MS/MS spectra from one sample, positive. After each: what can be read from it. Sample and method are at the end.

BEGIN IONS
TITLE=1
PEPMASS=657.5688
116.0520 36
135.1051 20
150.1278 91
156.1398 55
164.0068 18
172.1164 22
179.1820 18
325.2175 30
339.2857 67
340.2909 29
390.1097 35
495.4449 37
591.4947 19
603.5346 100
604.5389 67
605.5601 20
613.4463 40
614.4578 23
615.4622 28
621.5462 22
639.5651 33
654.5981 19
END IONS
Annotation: Tentative composition C39H77O7+. This scan alone may not settle the call. Much of the strong signal is not assigned to this ion. Observed at 825 s.

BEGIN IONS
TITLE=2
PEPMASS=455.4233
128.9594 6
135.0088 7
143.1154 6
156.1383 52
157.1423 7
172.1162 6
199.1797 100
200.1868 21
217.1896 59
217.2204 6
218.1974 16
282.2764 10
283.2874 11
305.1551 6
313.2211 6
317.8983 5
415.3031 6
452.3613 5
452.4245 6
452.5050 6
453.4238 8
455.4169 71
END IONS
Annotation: Formula candidates: C27H55N2O3+ (59% of fragment height). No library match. Observed at 828 s.

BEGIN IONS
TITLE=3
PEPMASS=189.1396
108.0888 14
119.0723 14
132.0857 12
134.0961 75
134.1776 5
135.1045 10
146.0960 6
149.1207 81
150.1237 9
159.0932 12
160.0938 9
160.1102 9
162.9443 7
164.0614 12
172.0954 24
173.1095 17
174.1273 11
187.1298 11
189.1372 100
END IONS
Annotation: Ion C12H17N2+, likely [M+H]+ of C12H16N2; structure open. Estimated probability 0.84. Observed at 829 s.
Fragment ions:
  160.1102: C11H14N+
  159.0932: C10H11N2+
  146.0960: C10H12N+
  134.0961: C9H12N+

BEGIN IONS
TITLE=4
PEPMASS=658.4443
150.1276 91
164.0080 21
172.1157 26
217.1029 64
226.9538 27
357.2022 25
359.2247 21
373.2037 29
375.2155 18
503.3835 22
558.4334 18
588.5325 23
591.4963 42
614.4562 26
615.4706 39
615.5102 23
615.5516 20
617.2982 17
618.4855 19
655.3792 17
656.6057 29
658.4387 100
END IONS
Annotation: Tentative composition C33H66NNaO8P+. Another ion of the same compound would help confirm this. Observed at 830 s.

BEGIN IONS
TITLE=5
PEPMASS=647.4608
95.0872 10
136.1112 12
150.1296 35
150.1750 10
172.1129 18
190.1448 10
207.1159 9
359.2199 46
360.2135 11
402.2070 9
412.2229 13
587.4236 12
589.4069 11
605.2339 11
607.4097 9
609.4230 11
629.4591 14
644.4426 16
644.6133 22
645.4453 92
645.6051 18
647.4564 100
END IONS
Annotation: Fragments with one fitting formula: 95.0872 C7H11+. Formula: undetermined. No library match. Observed at 831 s.

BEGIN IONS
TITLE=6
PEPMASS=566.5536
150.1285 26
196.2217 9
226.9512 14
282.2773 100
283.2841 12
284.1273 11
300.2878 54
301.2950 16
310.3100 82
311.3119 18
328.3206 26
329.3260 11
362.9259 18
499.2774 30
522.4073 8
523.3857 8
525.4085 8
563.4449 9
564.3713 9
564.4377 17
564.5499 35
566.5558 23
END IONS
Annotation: Tentative composition C36H72NO3+. Estimated probability 0.63. Observed at 835 s.
Fragment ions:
  566.5558: C36H72NO3+ (precursor)
  328.3206: C20H42NO2+
  310.3100: C20H40NO+
  300.2878: C18H38NO2+
  282.2773: C18H36NO+
  150.1285: C10H16N+

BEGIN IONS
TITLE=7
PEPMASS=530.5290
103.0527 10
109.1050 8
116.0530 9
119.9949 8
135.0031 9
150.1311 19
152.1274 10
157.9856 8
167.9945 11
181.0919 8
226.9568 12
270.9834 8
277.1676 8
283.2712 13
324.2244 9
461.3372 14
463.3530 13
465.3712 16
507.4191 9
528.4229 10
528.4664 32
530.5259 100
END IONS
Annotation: Tentative composition C34H69NNaO+. Another ion of the same compound would help confirm this. Observed at 835 s.

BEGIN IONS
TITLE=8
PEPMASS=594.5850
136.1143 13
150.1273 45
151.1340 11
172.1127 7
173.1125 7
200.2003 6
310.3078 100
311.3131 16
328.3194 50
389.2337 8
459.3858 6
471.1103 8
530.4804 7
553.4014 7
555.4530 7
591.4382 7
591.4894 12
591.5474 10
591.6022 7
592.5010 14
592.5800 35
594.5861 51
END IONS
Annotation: Tentative composition C38H76NO3+. Estimated probability 0.59. Observed at 835 s.
Structure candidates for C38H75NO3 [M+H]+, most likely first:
  2-(octadecanoylamino)ethyl octadecanoate, CCCCCCCCCCCCCCCCCC(=O)NCCOC(=O)CCCCCCCCCCCCCCCCC 0.19
  not listed 0.81
Fragment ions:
  594.5861: C38H76NO3+ (precursor)
  328.3194: C20H42NO2+
  310.3078: C20H40NO+
  200.2003: C12H26NO+
  150.1273: C10H16N+

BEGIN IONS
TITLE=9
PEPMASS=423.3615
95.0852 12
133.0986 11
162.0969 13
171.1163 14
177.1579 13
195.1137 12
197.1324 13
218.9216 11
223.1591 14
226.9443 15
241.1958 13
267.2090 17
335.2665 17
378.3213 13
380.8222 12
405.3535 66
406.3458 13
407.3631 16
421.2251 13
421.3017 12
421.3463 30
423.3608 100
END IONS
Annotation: Formula candidates: C30H47O+ (45% of fragment height). Assuming C30H47O+: fragments: 405.3535 C30H45+, 267.2090 C20H27+, 241.1958 C18H25+, 197.1324 C15H17+, 171.1163 C13H15+, 95.0852 C7H11+. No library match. Observed at 835 s.

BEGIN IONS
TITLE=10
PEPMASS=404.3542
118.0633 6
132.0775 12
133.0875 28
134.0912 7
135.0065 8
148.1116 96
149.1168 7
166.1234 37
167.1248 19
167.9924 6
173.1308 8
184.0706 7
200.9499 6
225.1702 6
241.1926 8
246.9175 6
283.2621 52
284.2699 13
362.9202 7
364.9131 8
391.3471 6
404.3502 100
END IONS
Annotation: Tentative composition C26H46NO2+. Estimated probability 0.63. Observed at 839 s.
Structure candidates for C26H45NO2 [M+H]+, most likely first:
  CCCCCCCCCCCCCCCC(=O)OCCc1ccc(N(C)C)cc1 (in silico) 0.05
  CCCCCCCCCCCCCCCC(=O)OCCN(C)Cc1ccccc1 (in silico) 0.03
  not listed 0.92
Fragment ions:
  404.3502: C26H46NO2+ (precursor)
  283.2621: C18H35O2+
  173.1308: C13H17+
  166.1234: C10H16NO+
  148.1116: C10H14N+
  118.0633: C8H8N+

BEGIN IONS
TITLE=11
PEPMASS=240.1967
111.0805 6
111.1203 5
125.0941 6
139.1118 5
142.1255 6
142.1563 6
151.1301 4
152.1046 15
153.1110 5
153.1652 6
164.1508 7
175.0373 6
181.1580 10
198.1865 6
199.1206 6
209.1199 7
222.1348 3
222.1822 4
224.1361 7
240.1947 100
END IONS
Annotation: Tentative composition C14H26NO2+. This scan alone may not settle the call. Observed at 841 s.

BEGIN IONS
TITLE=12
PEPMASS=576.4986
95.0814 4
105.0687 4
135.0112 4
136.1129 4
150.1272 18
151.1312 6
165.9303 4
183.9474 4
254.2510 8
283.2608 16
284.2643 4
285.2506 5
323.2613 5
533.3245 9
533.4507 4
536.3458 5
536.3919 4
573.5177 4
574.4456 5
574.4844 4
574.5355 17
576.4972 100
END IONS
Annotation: Tentative composition C34H67NNaO4+. Another ion of the same compound would help confirm this. Observed at 841 s.

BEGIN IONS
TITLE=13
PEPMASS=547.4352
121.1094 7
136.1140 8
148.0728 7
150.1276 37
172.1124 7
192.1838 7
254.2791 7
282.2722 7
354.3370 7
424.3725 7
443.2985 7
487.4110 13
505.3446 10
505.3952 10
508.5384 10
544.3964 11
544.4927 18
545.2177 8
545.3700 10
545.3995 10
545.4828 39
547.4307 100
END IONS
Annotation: Neutral losses: C2H4O2 to 487.4110. Formula: undetermined. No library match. Observed at 842 s.

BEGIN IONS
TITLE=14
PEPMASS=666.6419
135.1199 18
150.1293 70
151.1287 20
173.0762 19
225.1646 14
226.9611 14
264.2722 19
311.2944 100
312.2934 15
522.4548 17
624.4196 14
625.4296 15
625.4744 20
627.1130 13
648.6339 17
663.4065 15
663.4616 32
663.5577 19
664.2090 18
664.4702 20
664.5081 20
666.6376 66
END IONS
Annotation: Tentative composition C42H84NO4+. Observed at 842 s.

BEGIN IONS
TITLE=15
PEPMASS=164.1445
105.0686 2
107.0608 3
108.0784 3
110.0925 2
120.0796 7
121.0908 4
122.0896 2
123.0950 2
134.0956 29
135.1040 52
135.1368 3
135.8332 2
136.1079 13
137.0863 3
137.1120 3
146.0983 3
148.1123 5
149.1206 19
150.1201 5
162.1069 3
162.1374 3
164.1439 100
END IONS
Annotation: Ion C11H18N+, likely [M+H]+ of C11H17N; structure open. This scan alone may not settle the call. Estimated probability 0.91. Observed at 850 s.
Fragment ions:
  164.1439: C11H18N+ (precursor)
  148.1123: C10H14N+
  134.0956: C9H12N+
  120.0796: C8H10N+

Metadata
Organism or sample type: Veillonella oral taxon 158
MS platform: maXis
This injection: material: biofilm extract
Project: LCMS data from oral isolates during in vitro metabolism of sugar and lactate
Keywords: oral bacteria
Accession: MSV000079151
